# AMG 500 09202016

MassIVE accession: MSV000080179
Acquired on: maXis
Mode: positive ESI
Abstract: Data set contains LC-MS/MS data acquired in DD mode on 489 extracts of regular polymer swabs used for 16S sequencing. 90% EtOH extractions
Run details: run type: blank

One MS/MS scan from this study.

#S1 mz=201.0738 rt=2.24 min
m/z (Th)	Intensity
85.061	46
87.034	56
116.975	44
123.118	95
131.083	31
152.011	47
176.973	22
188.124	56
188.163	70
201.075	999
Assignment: Likely inorganic or metal-containing ion. This scan alone may not settle the call. Confidence 0.50.
